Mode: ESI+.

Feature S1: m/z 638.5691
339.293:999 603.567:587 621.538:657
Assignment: Ion formula probably C39H76NO5+. tR 23.3 min.

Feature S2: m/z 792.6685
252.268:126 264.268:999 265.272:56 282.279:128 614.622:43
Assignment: Probably HexCer 42:2;O2, C48H91NO8, as [M+H-H2O]+. tR 23.4 min.
Fragment ions: 252.268 C17H34N+ | 264.268 C18H34N+ | 282.279 C18H36NO+ | 614.622 C42H80NO+ (loss of C6H10O6)

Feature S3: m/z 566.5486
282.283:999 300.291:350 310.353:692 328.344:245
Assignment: Ion formula C36H72NO3+; adduct and structure open. Some main peaks are unassigned, so the spectrum may be mixed. tR 23.4 min.

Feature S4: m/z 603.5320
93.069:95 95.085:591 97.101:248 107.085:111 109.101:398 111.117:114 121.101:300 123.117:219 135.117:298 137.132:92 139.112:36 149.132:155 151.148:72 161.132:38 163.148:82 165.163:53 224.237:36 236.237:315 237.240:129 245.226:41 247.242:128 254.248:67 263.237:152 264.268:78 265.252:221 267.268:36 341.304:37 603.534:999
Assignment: C39H71O4+; most likely C39H72O5 as [M+H-H2O]+. No structure assigned. tR 23.4 min.
Fragment ions: 93.069 C7H9+ | 95.085 C7H11+ | 97.101 C7H13+ | 107.085 C8H11+ | 109.101 C8H13+ | 111.117 C8H15+ | 121.101 C9H13+ | 123.117 C9H15+ | 135.117 C10H15+ | 137.132 C10H17+ | 139.112 C9H15O+ | 149.132 C11H17+ | 151.148 C11H19+ | 161.132 C12H17+ | 163.148 C12H19+ | 165.163 C12H21+ | 245.226 C18H29+ | 247.242 C18H31+ | 263.237 C18H31O+ | 265.252 C18H33O+ | 267.268 C18H35O+ | 341.304 C21H41O3+ | 603.534 C39H71O4+ precursor

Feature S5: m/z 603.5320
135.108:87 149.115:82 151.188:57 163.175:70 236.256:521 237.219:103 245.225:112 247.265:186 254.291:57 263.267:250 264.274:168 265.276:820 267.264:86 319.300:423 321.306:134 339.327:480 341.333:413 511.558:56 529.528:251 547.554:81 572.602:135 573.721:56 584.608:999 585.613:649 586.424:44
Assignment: Ion formula probably C39H71O4+. Some main peaks are unassigned, so the spectrum may be mixed. tR 23.4 min.

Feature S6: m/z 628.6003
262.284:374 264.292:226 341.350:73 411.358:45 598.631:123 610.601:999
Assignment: Ion formula C42H78NO2+; adduct and structure open. This scan alone may not settle the call. Some main peaks are unassigned, so the spectrum may be mixed. tR 23.6 min.

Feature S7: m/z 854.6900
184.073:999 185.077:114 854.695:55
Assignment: Probably PC O-42:4, C50H94NO7P, as [M+H]+. The selected precursor is its M+2 isotope peak. tR 23.9 min.

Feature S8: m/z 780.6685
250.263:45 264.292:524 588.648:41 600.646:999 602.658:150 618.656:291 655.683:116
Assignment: Ion formula C47H90NO7+; adduct and structure open. This scan alone may not settle the call. tR 24.0 min.

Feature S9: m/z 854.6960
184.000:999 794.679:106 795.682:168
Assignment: Probably PC O-42:3, C50H96NO7P, as [M+H]+. This scan alone may not settle the call. tR 24.0 min.
Fragment ions: 184.000 C3H7NO6P+ | 794.679 C48H93NO5P+ (loss of C2H4O2)

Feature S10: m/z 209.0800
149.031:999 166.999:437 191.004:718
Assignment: Ion formula probably C11H13O4+. This scan alone may not settle the call. Some main peaks are unassigned, so the spectrum may be mixed. tR 24.1 min.

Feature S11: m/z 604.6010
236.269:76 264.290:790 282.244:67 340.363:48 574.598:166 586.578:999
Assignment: Ion formula probably C40H78NO2+. This scan alone may not settle the call. Some main peaks are unassigned, so the spectrum may be mixed. tR 24.4 min.

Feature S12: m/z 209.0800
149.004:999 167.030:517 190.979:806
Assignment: Ion formula probably C11H13O4+. Some main peaks are unassigned, so the spectrum may be mixed. tR 24.5 min.

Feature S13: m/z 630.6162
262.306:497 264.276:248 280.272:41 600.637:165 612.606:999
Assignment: C42H80NO2+; most likely C42H81NO3 as [M+H-H2O]+. No structure assigned. This scan alone may not settle the call. tR 24.5 min.
Fragment ions: 612.606 C42H78NO+ (loss of H2O)

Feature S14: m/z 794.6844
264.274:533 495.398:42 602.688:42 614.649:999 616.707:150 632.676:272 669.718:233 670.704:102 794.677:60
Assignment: Ion formula probably C48H92NO7+. This scan alone may not settle the call. tR 24.5 min.

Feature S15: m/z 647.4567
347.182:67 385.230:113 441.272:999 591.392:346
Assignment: Ion formula C42H64O3P+; adduct and structure open. This scan alone may not settle the call. tR 24.6 min.

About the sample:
MS platform: LTQ Velos ETD
Study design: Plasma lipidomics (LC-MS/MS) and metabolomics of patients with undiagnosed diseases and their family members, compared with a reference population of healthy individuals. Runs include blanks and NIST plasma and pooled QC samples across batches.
Method: LC-MS/MS lipidomics, positive mode
Run type: pooled QC
Study: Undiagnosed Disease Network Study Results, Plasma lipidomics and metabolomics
